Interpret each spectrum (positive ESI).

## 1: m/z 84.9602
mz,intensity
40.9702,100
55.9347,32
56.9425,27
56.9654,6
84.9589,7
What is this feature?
Reads as inorganic or metal-containing ion. (p = 0.80).

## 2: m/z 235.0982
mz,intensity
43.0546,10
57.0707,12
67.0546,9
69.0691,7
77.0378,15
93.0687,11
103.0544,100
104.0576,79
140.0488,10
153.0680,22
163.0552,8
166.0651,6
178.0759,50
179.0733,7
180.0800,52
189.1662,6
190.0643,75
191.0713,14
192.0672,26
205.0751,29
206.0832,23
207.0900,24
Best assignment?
Ion C14H11N4+, likely [M+H]+ of C14H10N4; structure open.

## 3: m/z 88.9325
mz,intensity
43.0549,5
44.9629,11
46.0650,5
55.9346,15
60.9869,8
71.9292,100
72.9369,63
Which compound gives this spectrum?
Reads as inorganic or metal-containing ion. (p = 0.80).

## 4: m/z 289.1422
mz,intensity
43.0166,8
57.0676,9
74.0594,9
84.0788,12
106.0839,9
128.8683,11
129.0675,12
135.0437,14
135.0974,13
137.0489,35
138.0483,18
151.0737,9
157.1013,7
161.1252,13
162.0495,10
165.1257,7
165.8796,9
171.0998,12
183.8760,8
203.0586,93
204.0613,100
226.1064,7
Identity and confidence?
By mass alone: 157.1013 C12H13+, 74.0594 C3H8NO+.

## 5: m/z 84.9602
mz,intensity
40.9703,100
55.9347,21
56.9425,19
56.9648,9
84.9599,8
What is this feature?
Reads as inorganic or metal-containing ion. (p = 0.80).

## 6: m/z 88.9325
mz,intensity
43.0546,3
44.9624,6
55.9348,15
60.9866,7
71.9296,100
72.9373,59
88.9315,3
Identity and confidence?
Reads as inorganic or metal-containing ion. (p = 0.80).

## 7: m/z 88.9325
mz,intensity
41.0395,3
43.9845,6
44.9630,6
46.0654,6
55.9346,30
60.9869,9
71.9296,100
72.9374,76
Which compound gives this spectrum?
Reads as inorganic or metal-containing ion. (p = 0.80).

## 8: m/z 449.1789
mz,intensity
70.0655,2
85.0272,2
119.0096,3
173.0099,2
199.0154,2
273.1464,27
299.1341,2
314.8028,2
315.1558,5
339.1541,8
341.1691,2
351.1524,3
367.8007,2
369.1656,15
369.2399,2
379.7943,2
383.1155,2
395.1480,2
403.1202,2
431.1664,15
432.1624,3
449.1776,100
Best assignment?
Tentative composition C21H30NaO9+. (p = 0.88).
Peaks: 119.0096 = C5H4NaO2+; 273.1464 = C15H22NaO3+ (loss of C6H8O6); 299.1341 = C11H23O9+ (loss of C10H7Na); 315.1558 = C17H24NaO4+ (loss of C4H6O5); 369.1656 = C20H26NaO5+ (loss of CH4O4); 431.1664 = C21H28NaO8+ (loss of H2O); 449.1776 = C21H30NaO9+ precursor

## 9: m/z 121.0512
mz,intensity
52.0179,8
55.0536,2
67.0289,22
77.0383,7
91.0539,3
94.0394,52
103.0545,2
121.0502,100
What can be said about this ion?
Likely Purine, c1ncc2nc[nH]c2n1 (C5H4N4, [M+H]+). (p = 0.84).
Peaks: 52.0179 = C3H2N+ (loss of C2H3N3); 67.0289 = C3H3N2+ (loss of C2H2N2); 94.0394 = C4H4N3+ (loss of HCN); 121.0502 = C5H5N4+ precursor
Ranked candidates for C5H4N4 [M+H]+: Purine, c1ncc2nc[nH]c2n1, p=0.84; other, p=0.16

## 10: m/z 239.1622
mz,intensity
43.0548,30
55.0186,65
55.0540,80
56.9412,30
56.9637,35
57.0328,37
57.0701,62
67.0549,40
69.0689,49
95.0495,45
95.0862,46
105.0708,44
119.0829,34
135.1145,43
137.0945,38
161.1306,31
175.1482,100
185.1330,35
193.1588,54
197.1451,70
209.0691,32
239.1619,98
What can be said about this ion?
By mass alone: 57.0701 C4H9+, 55.0540 C4H7+.

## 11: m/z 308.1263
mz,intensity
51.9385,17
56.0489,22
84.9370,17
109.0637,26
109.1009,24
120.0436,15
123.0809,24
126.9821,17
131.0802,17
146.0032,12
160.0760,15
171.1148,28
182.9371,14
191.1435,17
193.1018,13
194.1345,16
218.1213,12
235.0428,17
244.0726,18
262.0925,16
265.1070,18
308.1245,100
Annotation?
Tentative composition C17H19NNaO3+.

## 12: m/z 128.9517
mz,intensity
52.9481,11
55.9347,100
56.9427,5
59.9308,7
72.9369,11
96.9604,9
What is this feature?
Reads as inorganic or metal-containing ion. (p = 0.80).

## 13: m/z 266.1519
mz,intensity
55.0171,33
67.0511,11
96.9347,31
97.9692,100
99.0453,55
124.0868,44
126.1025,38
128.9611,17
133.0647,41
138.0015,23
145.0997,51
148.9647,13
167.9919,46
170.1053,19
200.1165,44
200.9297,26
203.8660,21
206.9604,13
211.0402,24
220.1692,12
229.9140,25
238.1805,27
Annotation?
Unassigned.

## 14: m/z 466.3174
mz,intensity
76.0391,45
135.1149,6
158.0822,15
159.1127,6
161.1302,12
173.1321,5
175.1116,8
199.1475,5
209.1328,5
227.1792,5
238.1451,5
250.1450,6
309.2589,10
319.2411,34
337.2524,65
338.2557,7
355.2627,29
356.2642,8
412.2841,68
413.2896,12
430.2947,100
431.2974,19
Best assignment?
[M+H]+ of C26H43NO6; best candidate, uncertain: glycohyocholic acid, CC(CCC(=O)NCC(=O)O)C1CCC2C3C(O)C(O)C4CC(O)CCC4(C)C3CCC12C. Class: Steroids and steroid derivatives. (p = 0.65).
Peaks: 76.0391 = C2H6NO2+; 173.1321 = C13H17+; 175.1116 = C12H15O+; 199.1475 = C15H19+; 209.1328 = C16H17+; 227.1792 = C17H23+; 319.2411 = C24H31+ (loss of C2H13NO6); 337.2524 = C24H33O+ (loss of C2H11NO5); 355.2627 = C24H35O2+ (loss of C2H9NO4); 412.2841 = C26H38NO3+ (loss of 3 H2O); 430.2947 = C26H40NO4+ (loss of 2 H2O)
Ranked candidates for C26H43NO6 [M+H]+: glycohyocholic acid, CC(CCC(=O)NCC(=O)O)C1CCC2C3C(O)C(O)C4CC(O)CCC4(C)C3CCC12C, p=0.65; other, p=0.35

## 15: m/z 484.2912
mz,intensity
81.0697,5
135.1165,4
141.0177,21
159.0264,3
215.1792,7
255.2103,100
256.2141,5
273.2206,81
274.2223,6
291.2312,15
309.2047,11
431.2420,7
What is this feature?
Likely Androsterone glucuronide, CC12CCC3C(CCC4CC(OC5OC(C(=O)O)C(O)C(O)C5O)CCC43C)C1CCC2=O or a close isomer (C25H38O8, [M+NH4]+). Class: Steroids and steroid derivatives. (p = 0.74).
Peaks: 81.0697 = C6H9+; 141.0177 = C6H5O4+; 215.1792 = C16H23+; 255.2103 = C19H27+; 273.2206 = C19H29O+; 291.2312 = C19H31O2+ (loss of C6H11NO6); 309.2047 = C18H29O4+ (loss of C7H13NO4); 431.2420 = C25H35O6+ (loss of 2 H2O + NH3)
Ranked candidates for C25H38O8 [M+NH4]+: Androsterone glucuronide, CC12CCC3C(CCC4CC(OC5OC(C(=O)O)C(O)C(O)C5O)CCC43C)C1CCC2=O, p=0.74; 5alpha-dihydrotestosterone 17-O-(beta-glucuronate), CC12CCC(=O)CC1CCC1C2CCC2(C)C(OC3OC(C(=O)O)C(O)C(O)C3O)CCC12, p=0.05; other, p=0.21

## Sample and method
Species: Homo sapiens
Instrument: 6545 Q-TOF LC/MS
Study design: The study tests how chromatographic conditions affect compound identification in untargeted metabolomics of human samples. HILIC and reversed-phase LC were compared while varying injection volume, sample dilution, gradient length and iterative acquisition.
This injection: dose: 25 uL injection
Dataset: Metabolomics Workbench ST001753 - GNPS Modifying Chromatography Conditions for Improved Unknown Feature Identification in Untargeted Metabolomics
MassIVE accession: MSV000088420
